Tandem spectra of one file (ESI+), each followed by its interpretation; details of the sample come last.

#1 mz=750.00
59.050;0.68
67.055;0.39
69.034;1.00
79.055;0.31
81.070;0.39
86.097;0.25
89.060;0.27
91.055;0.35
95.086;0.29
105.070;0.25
Low-mass fragments fit 105.070 C8H9+, 91.055 C7H7+, 89.060 C4H9O2+, 81.070 C6H9+, 69.034 C4H5O+. Commonly read as 91.055 (benzyl or tropylium), 89.060 (polyethylene glycol unit), though other structures fit. Observed at 10.8 min.

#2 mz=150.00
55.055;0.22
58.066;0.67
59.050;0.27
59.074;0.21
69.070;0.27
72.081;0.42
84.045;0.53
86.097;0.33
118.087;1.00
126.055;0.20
Unknown. Observed at 10.8 min.

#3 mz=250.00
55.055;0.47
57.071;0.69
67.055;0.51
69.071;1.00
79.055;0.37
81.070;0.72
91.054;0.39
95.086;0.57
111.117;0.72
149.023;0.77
Unknown. Observed at 10.8 min.

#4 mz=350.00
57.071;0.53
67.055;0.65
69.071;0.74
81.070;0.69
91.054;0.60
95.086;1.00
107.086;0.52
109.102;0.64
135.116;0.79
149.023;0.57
Low-mass fragments fit 109.102 C8H13+, 107.086 C8H11+, 91.054 C7H7+, 81.070 C6H9+. Commonly read as 91.054 (benzyl or tropylium), though other structures fit. Observed at 10.8 min.

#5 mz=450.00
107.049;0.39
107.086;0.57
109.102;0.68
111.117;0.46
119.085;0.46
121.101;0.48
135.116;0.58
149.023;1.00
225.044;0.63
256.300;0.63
Low-mass fragments fit 119.085 C9H11+, 111.117 C8H15+, 107.049 C7H7O+. Observed at 10.8 min.

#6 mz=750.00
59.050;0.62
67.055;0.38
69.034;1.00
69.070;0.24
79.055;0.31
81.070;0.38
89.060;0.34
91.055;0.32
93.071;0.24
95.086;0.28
Low-mass fragments fit 91.055 C7H7+, 89.060 C4H9O2+, 81.070 C6H9+. Commonly read as 91.055 (benzyl or tropylium), 89.060 (polyethylene glycol unit), though other structures fit. Observed at 10.8 min.

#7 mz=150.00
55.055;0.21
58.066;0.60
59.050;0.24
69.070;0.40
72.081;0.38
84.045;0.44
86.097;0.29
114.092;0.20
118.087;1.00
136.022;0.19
Unassigned. Observed at 10.8 min.

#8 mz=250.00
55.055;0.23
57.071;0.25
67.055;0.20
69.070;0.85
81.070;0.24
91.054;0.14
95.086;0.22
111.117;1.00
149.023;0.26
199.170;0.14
Unknown. Observed at 10.8 min.

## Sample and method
Species named by the depositors: Water
This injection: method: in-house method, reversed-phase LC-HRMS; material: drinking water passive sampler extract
Keywords: Network
MassIVE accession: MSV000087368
